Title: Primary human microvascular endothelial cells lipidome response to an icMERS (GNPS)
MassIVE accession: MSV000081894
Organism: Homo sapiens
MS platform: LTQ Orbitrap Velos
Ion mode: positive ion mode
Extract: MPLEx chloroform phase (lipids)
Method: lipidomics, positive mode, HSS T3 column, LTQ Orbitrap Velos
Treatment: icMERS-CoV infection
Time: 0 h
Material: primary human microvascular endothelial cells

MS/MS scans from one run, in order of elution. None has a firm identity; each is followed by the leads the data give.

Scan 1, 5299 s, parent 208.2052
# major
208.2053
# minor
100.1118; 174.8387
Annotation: Composition C14H26N+; not identified further. A better scan would help confirm this.
Assigned peaks: 100.1118 = C6H14N+; 208.2053 = C14H26N+ (precursor)

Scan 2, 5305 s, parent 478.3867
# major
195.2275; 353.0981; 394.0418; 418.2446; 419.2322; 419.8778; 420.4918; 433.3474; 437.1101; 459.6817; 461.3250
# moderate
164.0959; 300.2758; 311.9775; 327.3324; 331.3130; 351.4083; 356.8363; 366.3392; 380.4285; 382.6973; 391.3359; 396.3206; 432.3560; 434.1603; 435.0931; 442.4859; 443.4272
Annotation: Tentative composition C29H52NO4+. A better scan would help confirm this. Much of the strong signal is not assigned to this ion.

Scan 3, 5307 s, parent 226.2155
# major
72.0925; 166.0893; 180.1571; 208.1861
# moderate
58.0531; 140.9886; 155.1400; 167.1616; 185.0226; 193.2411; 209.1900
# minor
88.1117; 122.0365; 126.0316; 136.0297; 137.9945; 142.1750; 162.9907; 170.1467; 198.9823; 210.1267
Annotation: Tentative composition C14H28NO+. This ion alone may not settle the call. Much of the strong signal is not assigned to this ion.

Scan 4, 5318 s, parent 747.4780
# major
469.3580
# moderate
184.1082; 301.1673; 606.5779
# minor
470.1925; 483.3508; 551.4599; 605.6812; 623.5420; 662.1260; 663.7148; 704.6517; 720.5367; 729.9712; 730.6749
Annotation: Tentative composition C44H68NaO8+. A better scan would help confirm this. Much of the strong signal is not assigned to this ion.

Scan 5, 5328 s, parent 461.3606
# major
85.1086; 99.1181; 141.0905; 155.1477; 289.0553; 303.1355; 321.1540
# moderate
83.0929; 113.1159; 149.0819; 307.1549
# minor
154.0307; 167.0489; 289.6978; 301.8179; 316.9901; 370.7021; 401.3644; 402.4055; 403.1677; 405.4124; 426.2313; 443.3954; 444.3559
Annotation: Tentative composition C29H49O4+. This ion alone may not settle the call. Much of the strong signal is not assigned to this ion.

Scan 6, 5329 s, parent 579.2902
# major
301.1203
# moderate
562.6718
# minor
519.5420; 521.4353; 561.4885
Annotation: Tentative composition C32H44NaO8+. A better scan would help confirm this.

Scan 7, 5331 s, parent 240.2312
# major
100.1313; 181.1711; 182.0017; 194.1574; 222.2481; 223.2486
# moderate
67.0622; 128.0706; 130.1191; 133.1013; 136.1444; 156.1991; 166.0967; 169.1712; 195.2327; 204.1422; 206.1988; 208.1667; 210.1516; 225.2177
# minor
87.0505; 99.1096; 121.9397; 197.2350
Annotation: No confident match or formula.

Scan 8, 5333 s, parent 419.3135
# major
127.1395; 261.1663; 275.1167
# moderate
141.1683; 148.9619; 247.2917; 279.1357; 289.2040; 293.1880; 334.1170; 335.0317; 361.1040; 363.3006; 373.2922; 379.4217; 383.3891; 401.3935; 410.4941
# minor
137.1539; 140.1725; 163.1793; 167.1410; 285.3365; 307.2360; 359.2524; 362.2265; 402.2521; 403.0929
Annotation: Tentative composition C26H43O4+. A better scan would help confirm this. Much of the strong signal is not assigned to this ion.
